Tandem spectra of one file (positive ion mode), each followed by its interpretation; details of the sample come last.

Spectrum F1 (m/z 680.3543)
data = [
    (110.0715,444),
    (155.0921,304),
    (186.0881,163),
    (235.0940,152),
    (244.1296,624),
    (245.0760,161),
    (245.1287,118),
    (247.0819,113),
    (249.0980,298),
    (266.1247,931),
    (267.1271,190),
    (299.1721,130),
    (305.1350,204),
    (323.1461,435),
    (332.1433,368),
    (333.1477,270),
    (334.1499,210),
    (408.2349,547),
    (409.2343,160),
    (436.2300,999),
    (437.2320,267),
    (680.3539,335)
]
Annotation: Ion formula probably C29H47N10O9+. The selected precursor is its M+1 isotope peak. Estimated probability 0.51. Observed at 2.0 min.

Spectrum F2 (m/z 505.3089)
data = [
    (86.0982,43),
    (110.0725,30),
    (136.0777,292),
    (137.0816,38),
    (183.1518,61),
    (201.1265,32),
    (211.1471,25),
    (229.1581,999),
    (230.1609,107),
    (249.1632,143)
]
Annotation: Candidate ion formulas, none certain: C28H45N2O4S+ (95% of fragment height). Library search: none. Observed at 3.5 min.

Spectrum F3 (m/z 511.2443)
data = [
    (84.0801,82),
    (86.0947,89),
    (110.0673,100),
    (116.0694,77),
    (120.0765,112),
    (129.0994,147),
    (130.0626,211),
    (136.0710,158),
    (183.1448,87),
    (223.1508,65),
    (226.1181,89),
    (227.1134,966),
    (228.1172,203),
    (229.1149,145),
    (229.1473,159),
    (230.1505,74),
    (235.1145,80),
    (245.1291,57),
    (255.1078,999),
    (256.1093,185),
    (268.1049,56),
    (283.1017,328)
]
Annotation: Fragments with one fitting formula: 116.0694 C5H10NO2+, 86.0947 C5H12N+, 84.0801 C5H10N+. Formula: undetermined. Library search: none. Observed at 4.5 min.

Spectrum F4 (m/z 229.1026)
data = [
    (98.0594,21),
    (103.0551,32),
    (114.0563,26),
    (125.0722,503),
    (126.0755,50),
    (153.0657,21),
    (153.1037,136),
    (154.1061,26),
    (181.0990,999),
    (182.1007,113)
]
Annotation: The ion is C10H17N2O2S+. Observed at 2.8 min.

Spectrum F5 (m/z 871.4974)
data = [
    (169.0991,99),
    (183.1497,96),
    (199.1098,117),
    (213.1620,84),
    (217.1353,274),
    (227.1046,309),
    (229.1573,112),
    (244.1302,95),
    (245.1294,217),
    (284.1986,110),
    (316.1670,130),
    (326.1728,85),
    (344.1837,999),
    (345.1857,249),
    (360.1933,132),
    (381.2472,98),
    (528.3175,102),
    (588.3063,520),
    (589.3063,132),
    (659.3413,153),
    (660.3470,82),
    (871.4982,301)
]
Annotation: Ion C43H67N8O11+, likely [M+H]+ of C43H66N8O11; structure open. Estimated probability 0.74. Observed at 4.0 min.
Assigned peaks: m/z 871.4982 precursor | m/z 217.1353 C13H17N2O+ | m/z 183.1497 C10H19N2O+ | m/z 169.0991 C8H13N2O2+

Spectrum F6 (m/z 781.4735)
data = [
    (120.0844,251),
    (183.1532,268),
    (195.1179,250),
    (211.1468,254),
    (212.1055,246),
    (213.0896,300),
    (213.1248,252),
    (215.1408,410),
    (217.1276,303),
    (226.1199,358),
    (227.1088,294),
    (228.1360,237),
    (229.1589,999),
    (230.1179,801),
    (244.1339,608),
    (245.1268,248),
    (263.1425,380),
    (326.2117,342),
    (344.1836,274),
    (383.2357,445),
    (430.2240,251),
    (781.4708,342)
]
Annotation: Formula: undetermined. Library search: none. Observed at 4.1 min.

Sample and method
Source given for the study: environmental samples
Instrument: maXis
Preparation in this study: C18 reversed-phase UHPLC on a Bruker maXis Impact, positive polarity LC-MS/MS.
Setting: cave
Material: bacterial isolate
Title: Cave Bacteria Metabolic Profiling
Accession: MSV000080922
